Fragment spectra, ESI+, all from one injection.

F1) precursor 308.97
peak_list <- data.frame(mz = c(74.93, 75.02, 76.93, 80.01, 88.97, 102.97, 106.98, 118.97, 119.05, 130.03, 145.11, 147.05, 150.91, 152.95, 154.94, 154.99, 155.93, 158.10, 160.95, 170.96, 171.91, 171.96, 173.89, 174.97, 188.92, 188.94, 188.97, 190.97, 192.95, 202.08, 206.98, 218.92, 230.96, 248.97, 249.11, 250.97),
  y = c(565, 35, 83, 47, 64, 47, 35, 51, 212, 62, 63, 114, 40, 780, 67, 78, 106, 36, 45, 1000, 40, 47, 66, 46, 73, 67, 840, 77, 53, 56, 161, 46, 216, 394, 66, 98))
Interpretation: Reads as inorganic or metal-containing ion. Confidence 0.80. Elutes at 161 s.

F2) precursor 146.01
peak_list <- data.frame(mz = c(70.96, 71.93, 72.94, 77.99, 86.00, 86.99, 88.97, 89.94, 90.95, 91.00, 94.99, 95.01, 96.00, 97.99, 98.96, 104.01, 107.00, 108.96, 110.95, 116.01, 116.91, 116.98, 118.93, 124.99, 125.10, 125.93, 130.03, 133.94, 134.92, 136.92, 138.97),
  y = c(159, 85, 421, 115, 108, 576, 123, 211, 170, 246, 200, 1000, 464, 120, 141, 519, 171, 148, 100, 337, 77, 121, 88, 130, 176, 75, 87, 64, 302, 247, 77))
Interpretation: Reads as inorganic or metal-containing ion. This scan alone may not settle the call. Confidence 0.75. Elutes at 168 s.

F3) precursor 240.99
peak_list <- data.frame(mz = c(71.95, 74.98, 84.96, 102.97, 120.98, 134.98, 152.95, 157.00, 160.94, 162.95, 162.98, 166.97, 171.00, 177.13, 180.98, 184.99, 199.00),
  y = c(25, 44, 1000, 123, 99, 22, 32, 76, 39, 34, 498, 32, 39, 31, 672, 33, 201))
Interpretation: Reads as inorganic or metal-containing ion. Confidence 0.80. Elutes at 165 s.

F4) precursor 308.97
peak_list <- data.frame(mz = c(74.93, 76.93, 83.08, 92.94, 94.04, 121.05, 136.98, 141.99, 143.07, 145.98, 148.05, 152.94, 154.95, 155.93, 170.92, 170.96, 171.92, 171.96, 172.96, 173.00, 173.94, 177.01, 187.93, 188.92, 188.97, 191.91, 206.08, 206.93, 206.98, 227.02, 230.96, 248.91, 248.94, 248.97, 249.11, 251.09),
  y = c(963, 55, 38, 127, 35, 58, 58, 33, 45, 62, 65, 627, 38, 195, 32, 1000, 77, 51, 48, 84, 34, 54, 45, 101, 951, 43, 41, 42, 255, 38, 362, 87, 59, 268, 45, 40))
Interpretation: Reads as inorganic or metal-containing ion. Confidence 0.80. Elutes at 167 s.

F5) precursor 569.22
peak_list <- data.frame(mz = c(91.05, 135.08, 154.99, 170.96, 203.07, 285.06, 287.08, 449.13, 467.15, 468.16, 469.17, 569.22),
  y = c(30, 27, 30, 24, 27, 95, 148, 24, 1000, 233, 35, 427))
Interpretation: Tentative composition C25H38NaO13+. Class: Prenol lipids. Confidence 0.66. Elutes at 163 s.

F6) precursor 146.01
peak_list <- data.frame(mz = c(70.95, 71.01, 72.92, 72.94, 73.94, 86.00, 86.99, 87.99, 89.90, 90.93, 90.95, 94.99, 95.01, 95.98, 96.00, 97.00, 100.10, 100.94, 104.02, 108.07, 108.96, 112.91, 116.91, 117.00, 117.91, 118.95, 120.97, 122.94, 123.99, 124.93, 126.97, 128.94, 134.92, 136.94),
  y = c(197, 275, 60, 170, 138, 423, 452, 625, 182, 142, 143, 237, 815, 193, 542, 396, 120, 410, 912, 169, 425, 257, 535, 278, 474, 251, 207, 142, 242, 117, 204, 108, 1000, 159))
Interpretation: Reads as inorganic or metal-containing ion. This scan alone may not settle the call. Confidence 0.61. Elutes at 155 s.

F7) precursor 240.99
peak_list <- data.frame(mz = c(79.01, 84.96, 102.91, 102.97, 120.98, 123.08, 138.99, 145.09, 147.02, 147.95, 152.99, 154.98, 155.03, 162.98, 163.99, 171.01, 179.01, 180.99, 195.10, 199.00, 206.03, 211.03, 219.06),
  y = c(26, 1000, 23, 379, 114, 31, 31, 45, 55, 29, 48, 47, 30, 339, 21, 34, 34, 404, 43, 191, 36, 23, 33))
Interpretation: Reads as inorganic or metal-containing ion. Confidence 0.80. Elutes at 167 s.

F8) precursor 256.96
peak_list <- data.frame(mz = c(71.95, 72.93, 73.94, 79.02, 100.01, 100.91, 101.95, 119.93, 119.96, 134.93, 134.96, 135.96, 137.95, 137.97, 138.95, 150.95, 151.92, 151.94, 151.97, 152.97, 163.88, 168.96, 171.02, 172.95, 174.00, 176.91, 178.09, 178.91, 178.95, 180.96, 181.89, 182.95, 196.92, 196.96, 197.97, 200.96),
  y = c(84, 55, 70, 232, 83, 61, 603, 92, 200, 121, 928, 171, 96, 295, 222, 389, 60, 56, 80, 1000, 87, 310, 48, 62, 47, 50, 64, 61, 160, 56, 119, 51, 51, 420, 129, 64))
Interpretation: Reads as inorganic or metal-containing ion. This scan alone may not settle the call. Confidence 0.78. Elutes at 156 s.

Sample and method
Acquired on: Maxis II HD Bruker q-TOF
Preparation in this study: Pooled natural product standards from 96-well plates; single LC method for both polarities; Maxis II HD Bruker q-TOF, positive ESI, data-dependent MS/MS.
Run type: standard
Study: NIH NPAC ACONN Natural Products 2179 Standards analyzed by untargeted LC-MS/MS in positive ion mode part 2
